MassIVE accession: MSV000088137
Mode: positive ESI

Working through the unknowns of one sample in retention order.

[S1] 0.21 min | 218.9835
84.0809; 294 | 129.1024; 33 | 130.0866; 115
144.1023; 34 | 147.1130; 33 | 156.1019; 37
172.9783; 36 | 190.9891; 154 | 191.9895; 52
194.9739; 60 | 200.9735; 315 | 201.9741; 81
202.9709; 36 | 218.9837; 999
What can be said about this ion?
Tentative composition C7H4N2NaO3S+. This spectrum alone may not be enough to confirm it.

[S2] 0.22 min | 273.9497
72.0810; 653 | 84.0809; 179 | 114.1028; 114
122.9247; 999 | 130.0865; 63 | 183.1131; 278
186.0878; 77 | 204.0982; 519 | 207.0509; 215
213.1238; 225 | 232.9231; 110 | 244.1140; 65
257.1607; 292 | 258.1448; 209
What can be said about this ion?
Reads as inorganic or metal-containing ion. A better scan would help confirm this.

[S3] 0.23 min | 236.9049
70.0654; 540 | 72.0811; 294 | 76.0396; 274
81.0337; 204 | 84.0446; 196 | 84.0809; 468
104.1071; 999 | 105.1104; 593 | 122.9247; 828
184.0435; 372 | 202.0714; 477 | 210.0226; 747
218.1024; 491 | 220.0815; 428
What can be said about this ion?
Unknown.

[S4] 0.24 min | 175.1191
60.0560; 197 | 70.0654; 825 "C4H8N+" | 113.0710; 628 "C5H9N2O+ (CH6N2O lost)"
114.0550; 122 "C5H8NO2+ (CH7N3 lost)" | 115.0866; 260 "C5H11N2O+ (CH4N2O lost)" | 116.0706; 300 "C5H10NO2+ (CH5N3 lost)"
130.0977; 74 "C5H12N3O+ (CH3NO lost)" | 158.0923; 58 "C6H12N3O2+ (NH3 lost)" | 159.0764; 999
175.1190; 205 "C6H15N4O2+ (precursor)"
Which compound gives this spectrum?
[M+H]+ of C6H14N4O2, probably Arginine, NC(N)=NCCCC(N)C(=O)O. Class: Carboxylic acids and derivatives.
Structure candidates for C6H14N4O2 [M+H]+, most likely first: Arginine, NC(N)=NCCCC(N)C(=O)O: 0.88 | none of these: 0.12

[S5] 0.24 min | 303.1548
70.0654; 44 "C4H8N+" | 72.0810; 31 "C4H10N+" | 84.0808; 54 "C5H10N+"
112.0870; 27 | 122.9246; 194 | 123.0918; 95 "C7H11N2+"
136.9405; 31 | 175.1191; 27 | 213.1235; 595 "C10H17N2O3+ (C3H6O3 lost)"
214.1271; 64 | 215.1026; 47 "C9H15N2O4+ (C4H8O2 lost)" | 243.1702; 315
244.1738; 78 | 303.1548; 999 "C13H23N2O6+ (precursor)"
Identity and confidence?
[M+H]+ of C13H22N2O6; best candidate, uncertain: Mycosporine glutaminol, COC1=C(NC(CO)CCC(N)=O)CC(O)(CO)CC1=O. Class: Carboxylic acids and derivatives. A better scan would help confirm this.
Structure candidates for C13H22N2O6 [M+H]+, most likely first: Mycosporine glutaminol, COC1=C(NC(CO)CCC(N)=O)CC(O)(CO)CC1=O: 0.58 | Mycosporine-ornithine, COC1=C(NCCCC(N)C(=O)O)CC(O)(CO)CC1=O: 0.06 | none of these: 0.36

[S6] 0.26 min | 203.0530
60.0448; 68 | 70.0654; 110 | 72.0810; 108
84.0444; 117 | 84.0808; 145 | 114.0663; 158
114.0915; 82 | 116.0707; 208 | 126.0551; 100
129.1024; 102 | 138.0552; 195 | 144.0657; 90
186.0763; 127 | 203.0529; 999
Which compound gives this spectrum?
By mass alone: 138.0552 C7H8NO2+, 126.0551 C6H8NO2+, 84.0444 C4H6NO+, 60.0448 C2H6NO+. Often a marker: 84.0444 (glutamate or glutamine fragment); isomers are possible.

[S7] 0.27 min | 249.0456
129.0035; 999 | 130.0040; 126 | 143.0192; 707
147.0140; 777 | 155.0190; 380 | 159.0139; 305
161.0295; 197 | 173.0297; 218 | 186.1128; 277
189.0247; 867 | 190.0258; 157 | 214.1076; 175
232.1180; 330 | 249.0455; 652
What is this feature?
Losses from the precursor: C2H4O2 to 189.0247.

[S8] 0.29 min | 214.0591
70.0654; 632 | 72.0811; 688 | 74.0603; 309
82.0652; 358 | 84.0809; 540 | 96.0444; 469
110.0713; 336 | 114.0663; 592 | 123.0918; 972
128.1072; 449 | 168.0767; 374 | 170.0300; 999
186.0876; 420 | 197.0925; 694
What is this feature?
Tentative composition C6H13KN3O3+. A better scan would help confirm this.

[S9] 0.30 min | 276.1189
84.0445; 432 "C4H6NO+" | 84.0809; 644 "C5H10N+" | 102.0551; 137 "C4H8NO2+"
130.0501; 314 "C5H8NO3+" | 130.0865; 183 "C6H12NO2+" | 132.0770; 115 "C4H10N3O2+"
132.1021; 109 "C6H14NO2+" | 148.0606; 293 "C5H10NO4+" | 213.1235; 118
231.1339; 182 | 258.1084; 195 "C10H16N3O5+ (H2O lost)" | 258.1337; 158
259.0926; 107 "C10H15N2O6+ (NH3 lost)" | 276.1193; 999 "C10H18N3O6+ (precursor)"
What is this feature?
Tentative composition C10H18N3O6+. Class: Carboxylic acids and derivatives.

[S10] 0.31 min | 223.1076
55.0547; 490 "C4H7+" | 59.0496; 73 "C3H7O+" | 83.0492; 169 "C5H7O+"
84.0809; 42 "C5H10N+" | 101.0597; 999 "C5H9O2+" | 102.0631; 44
123.0554; 740 "C6H7N2O+" | 124.0395; 443 "C6H6NO2+ (C5H9NO lost)" | 124.0588; 56
138.0552; 62 "C7H8NO2+ (C4H7NO lost)" | 178.0863; 42 "C10H12NO2+ (CH3NO lost)" | 223.1076; 641 "C11H15N2O3+ (precursor)"
Identity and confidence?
[M]+ of C11H15N2O3; best candidate, uncertain: 5-(3-carbamoylpyridin-1-ium-1-yl)pentanoic acid, NC(=O)c1ccc[n+](CCCCC(=O)O)c1.
Structure candidates for C11H15N2O3 [M]+, most likely first: 5-(3-carbamoylpyridin-1-ium-1-yl)pentanoic acid, NC(=O)c1ccc[n+](CCCCC(=O)O)c1: 0.53 | 5-(4-carbamoylpyridin-1-ium-1-yl)pentanoic acid, NC(=O)c1cc[n+](CCCCC(=O)O)cc1: 0.12 | none of these: 0.35

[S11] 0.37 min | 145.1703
60.0812; 111 "C3H10N+ (C5H11N lost)" | 72.0810; 621 "C4H10N+ (C4H11N lost)" | 84.0808; 242
86.0601; 189 | 86.0965; 999 "C5H12N+ (C3H9N lost)" | 87.0441; 75
99.0441; 119 | 100.1121; 198 "C6H14N+ (C2H7N lost)" | 112.1121; 164
119.0493; 122 | 122.0194; 82 | 129.1388; 98 "C7H17N2+ (CH4 lost)"
130.0865; 106 | 145.1701; 63 "C8H21N2+ (precursor)"
What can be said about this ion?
Tentative composition C8H21N2+. A better scan would help confirm this.
Structure candidates for C8H21N2 [M]+, most likely first: C[N+](C)(C)CCCCCN: 0.38 | none of these: 0.62

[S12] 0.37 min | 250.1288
70.0654; 328 "C4H8N+" | 72.0811; 268 "C4H10N+" | 74.0602; 330 "C3H8NO+"
84.0808; 434 "C5H10N+" | 86.0965; 286 "C5H12N+" | 101.0597; 363 "C5H9O2+"
122.0602; 393 "C7H8NO+" | 136.0621; 999 | 152.0707; 279 "C8H10NO2+ (C2H10O4 lost)"
178.0502; 275 | 186.1128; 650 "C9H16NO3+ (CH2O2 + H2O lost)" | 214.1075; 211 "C10H16NO4+ (2 H2O lost)"
232.1000; 439 | 232.1179; 535 "C10H18NO5+ (H2O lost)"
What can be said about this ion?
Likely formula C10H19NO6 ([M+H]+, ion C10H20NO6+).

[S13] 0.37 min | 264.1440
86.0965; 196 "C5H12N+" | 122.0714; 999 | 131.0579; 105
132.1021; 56 "C6H14NO2+" | 144.0479; 250 | 182.1178; 133 "C10H16NO2+ (CH6O4 lost)"
200.1285; 722 "C10H18NO3+ (CH2O2 + H2O lost)" | 201.1319; 92 | 218.1386; 208 "C10H20NO4+ (CH2O2 lost)"
228.1230; 432 "C11H18NO4+ (2 H2O lost)" | 229.1265; 59 | 246.1335; 588 "C11H20NO5+ (H2O lost)"
247.1370; 77 | 264.1447; 53 "C11H22NO6+ (precursor)"
What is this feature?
Likely formula C11H21NO6 ([M+H]+, ion C11H22NO6+). Class: Carboxylic acids and derivatives.
Structure candidates for C11H21NO6 [M+H]+, most likely first: CC(C)CC(NCC(=O)C(O)C(O)CO)C(=O)O: 0.19 | CC(C)CC(NCC1(O)OCC(O)C1O)C(=O)O (in silico): 0.06 | none of these: 0.75

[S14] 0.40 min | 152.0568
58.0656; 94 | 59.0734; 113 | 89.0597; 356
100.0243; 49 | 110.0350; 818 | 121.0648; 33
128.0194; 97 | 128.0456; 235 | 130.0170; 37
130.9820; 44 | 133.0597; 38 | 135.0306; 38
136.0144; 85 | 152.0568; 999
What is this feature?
Composition C5H6N5O+; not identified further.

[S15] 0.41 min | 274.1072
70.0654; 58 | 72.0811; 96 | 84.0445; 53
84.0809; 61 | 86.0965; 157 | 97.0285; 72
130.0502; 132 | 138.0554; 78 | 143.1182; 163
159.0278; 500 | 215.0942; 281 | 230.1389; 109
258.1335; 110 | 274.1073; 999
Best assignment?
By mass alone: 143.1182 C7H15N2O+, 138.0554 C7H8NO2+, 130.0502 C5H8NO3+, 97.0285 C5H5O2+, 86.0965 C5H12N+, 84.0809 C5H10N+, 84.0445 C4H6NO+, 72.0811 C4H10N+, 70.0654 C4H8N+. Often a marker: 86.0965 (leucine or isoleucine immonium); isomers are possible.

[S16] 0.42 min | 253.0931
84.0809; 54 "C5H10N+" | 87.0441; 43 "C4H7O2+" | 101.0598; 50 "C5H9O2+"
120.0810; 82 "C8H10N+" | 136.0760; 46 "C8H10NO+" | 137.0461; 999 "C5H5N4O+"
138.0494; 67 | 180.0294; 79 "C8H6NO4+ (C2H7N3 lost)"
Identity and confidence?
Likely Deoxyinosine, O=c1[nH]cnc2c1ncn2C1CC(O)C(CO)O1 or a close isomer (C10H12N4O4, [M+H]+). Class: Purine nucleosides.
Structure candidates for C10H12N4O4 [M+H]+, most likely first: Deoxyinosine, O=c1[nH]cnc2c1ncn2C1CC(O)C(CO)O1: 0.36 | none of these: 0.64

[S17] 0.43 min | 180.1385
60.0812; 213 "C3H10N+ protonated trimethylamine" | 111.9684; 49 | 119.0494; 49
121.0650; 999 "C8H9O+ (C3H9N lost)" | 122.0683; 101 | 123.0442; 88
136.0760; 274 "C8H10NO+ (C3H8 lost)" | 147.0443; 51 | 164.0706; 51
165.0547; 113 | 180.1384; 625 "C11H18NO+ (precursor)"
Identity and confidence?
[M]+ of C11H18NO, probably Candicine, C[N+](C)(C)CCc1ccc(O)cc1. Class: Benzene and substituted derivatives.
Structure candidates for C11H18NO [M]+, most likely first: Candicine, C[N+](C)(C)CCc1ccc(O)cc1: 0.80 | none of these: 0.20

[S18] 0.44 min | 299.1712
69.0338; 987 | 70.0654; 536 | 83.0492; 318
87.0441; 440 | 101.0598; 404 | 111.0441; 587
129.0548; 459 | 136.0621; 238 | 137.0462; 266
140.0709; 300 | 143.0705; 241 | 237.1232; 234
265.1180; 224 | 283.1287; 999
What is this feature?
By mass alone: 140.0709 C7H10NO2+, 137.0462 C5H5N4O+, 136.0621 C5H6N5+, 111.0441 C6H7O2+, 101.0598 C5H9O2+, 87.0441 C4H7O2+, 83.0492 C5H7O+, 70.0654 C4H8N+, 69.0338 C4H5O+. Often a marker: 136.0621 (protonated adenine), 70.0654 (proline immonium); isomers are possible.

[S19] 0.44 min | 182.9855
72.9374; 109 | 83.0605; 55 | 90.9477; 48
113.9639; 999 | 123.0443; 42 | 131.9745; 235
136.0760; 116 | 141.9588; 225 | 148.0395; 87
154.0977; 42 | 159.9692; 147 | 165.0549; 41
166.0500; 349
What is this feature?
Reads as inorganic or metal-containing ion.

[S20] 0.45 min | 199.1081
70.0654; 218 "C4H8N+" | 72.0811; 270 "C4H10N+" | 84.0809; 210 "C5H10N+"
85.0285; 205 "C4H5O2+" | 86.0965; 228 "C5H12N+" | 128.9510; 273
151.0868; 212 "C8H11N2O+ (CH4O2 lost)" | 154.0863; 162 "C8H12NO2+ (CH3NO lost)" | 156.0646; 205
163.0866; 927 "C9H11N2O+ (2 H2O lost)" | 171.0878; 657 | 181.0974; 918 "C9H13N2O2+ (H2O lost)"
182.0816; 198 "C9H12NO3+ (NH3 lost)" | 199.1082; 999 "C9H15N2O3+ (precursor)"
Identity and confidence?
Likely formula C9H14N2O3 ([M+H]+, ion C9H15N2O3+).
Structure candidates for C9H14N2O3 [M+H]+, most likely first: 2-Methyl-3-(2',3',4'-trihydroxybutyl)pyrazine, Cc1nccnc1CC(O)C(O)CO: 0.08 | 4-(6-methylpyrazin-2-yl)butane-1,2,3-triol, Cc1cncc(CC(O)C(O)CO)n1: 0.04 | none of these: 0.88

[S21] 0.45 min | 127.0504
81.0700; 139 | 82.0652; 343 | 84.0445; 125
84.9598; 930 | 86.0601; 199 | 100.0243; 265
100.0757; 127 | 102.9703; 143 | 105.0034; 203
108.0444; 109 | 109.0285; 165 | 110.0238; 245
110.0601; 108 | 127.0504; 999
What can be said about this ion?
Composition C5H7N2O2+; not identified further. Much of the strong signal is not assigned to this ion.

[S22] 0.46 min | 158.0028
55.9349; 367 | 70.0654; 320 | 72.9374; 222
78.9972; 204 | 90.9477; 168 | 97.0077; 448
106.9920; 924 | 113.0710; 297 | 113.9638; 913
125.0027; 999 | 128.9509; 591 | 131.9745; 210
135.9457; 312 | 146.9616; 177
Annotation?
Reads as inorganic or metal-containing ion.

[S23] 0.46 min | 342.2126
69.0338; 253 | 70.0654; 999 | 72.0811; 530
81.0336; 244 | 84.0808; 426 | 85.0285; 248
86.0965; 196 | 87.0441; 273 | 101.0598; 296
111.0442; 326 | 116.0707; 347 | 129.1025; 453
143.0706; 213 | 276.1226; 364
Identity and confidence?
By mass alone: 129.1025 C6H13N2O+, 116.0707 C5H10NO2+, 111.0442 C6H7O2+, 101.0598 C5H9O2+, 87.0441 C4H7O2+, 86.0965 C5H12N+, 85.0285 C4H5O2+, 84.0808 C5H10N+, 81.0336 C5H5O+, 72.0811 C4H10N+, 70.0654 C4H8N+, 69.0338 C4H5O+. Often a marker: 86.0965 (leucine or isoleucine immonium), 84.0808 (lysine or pipecolate immonium), 70.0654 (proline immonium); isomers are possible.

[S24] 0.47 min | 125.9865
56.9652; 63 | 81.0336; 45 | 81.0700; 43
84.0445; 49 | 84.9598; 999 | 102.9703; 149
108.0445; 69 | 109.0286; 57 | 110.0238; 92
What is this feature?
Likely calcium adduct ion: CaC3H4NO2+.

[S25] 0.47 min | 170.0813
72.0446; 191 "C3H6NO+ (C5H6O2 lost)" | 72.0811; 238 "C4H10N+ (C4H2O3 lost)" | 84.0444; 269 "C4H6NO+ (C4H6O2 lost)"
89.0709; 285 | 95.0491; 185 "C6H7O+ (C2H5NO2 lost)" | 100.1121; 999
109.0649; 274 "C7H9O+ (CH3NO2 lost)" | 110.0602; 189 "C6H8NO+ (C2H4O2 lost)" | 111.0442; 341 "C6H7O2+ (C2H5NO lost)"
124.0759; 494 "C7H10NO+ (CH2O2 lost)" | 130.9667; 186 | 148.9771; 304
152.0707; 386 "C8H10NO2+ (H2O lost)" | 170.0813; 499 "C8H12NO3+ (precursor)"
Annotation?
Tentative composition C8H12NO3+.

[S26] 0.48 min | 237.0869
81.0337; 51 "C5H5O+" | 147.0682; 42 | 148.0759; 49 "C9H10NO+ (C2H3NO3 lost)"
192.0658; 999 "C10H10NO3+ (CH3NO lost)" | 193.0693; 114 | 237.0857; 59 "C11H13N2O4+ (precursor)"
Which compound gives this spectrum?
Likely formula C11H12N2O4 ([M+H]+, ion C11H13N2O4+).

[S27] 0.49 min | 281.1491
55.0547; 264 "C4H7+" | 70.0654; 230 "C4H8N+" | 81.0337; 163 "C5H5O+"
84.0809; 197 "C5H10N+" | 101.0598; 438 "C5H9O2+" | 116.0708; 140 "C5H10NO2+"
120.0810; 673 "C8H10N+" | 136.0621; 462 | 150.0777; 218
151.0616; 209 | 163.0864; 182 "C9H11N2O+" | 166.0725; 245
181.0974; 181 "C9H13N2O2+" | 281.1493; 999 "C14H21N2O4+ (precursor)"
What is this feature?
Likely formula C14H20N2O4 ([M+H]+, ion C14H21N2O4+). A better scan would help confirm this.
Structure candidates for C14H20N2O4 [M+H]+, most likely first: Val-Tyr, CC(C)C(N)C(=O)NC(Cc1ccc(O)cc1)C(=O)O: 0.16 | Tyrosyl-Valine, CC(C)C(NC(=O)C(N)Cc1ccc(O)cc1)C(=O)O: 0.08 | none of these: 0.76

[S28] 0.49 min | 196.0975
55.0547; 168 "C4H7+" | 70.0655; 95 "C4H8N+" | 81.0336; 999 "C5H5O+"
83.0493; 93 "C5H7O+" | 87.0441; 86 "C4H7O2+" | 96.0444; 417 "C5H6NO+"
97.0761; 378 | 101.0598; 295 "C5H9O2+ (C5H5NO lost)" | 110.0601; 105 "C6H8NO+ (C4H6O2 lost)"
150.0915; 95 "C9H12NO+ (CH2O2 lost)" | 151.0868; 146 | 152.0709; 93 "C8H10NO2+ (C2H4O lost)"
178.0864; 206 "C10H12NO2+ (H2O lost)" | 196.0973; 677 "C10H14NO3+ (precursor)"
Best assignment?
Likely formula C10H13NO3 ([M+H]+, ion C10H14NO3+).

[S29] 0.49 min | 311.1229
70.0654; 407 "C4H8N+" | 84.0445; 348 "C4H6NO+" | 84.0809; 253 "C5H10N+"
120.0810; 421 "C8H10N+" | 136.0760; 999 "C8H10NO+" | 165.0548; 424 "C9H9O3+"
166.0866; 270 "C9H12NO2+" | 178.0867; 186 "C10H12NO2+" | 182.0815; 779 "C9H12NO3+"
247.1076; 626 "C13H15N2O3+ (CH2O2 + H2O lost)" | 293.1128; 345 "C14H17N2O5+ (H2O lost)" | 294.0725; 182
294.1344; 239 | 311.1240; 266 "C14H19N2O6+ (precursor)"
What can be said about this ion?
Likely alpha-Glutamyl-Tyrosine, NC(CCC(=O)O)C(=O)NC(Cc1ccc(O)cc1)C(=O)O or a close isomer (C14H18N2O6, [M+H]+). Class: Carboxylic acids and derivatives.
Structure candidates for C14H18N2O6 [M+H]+, most likely first: alpha-Glutamyl-Tyrosine, NC(CCC(=O)O)C(=O)NC(Cc1ccc(O)cc1)C(=O)O: 0.70 | none of these: 0.30
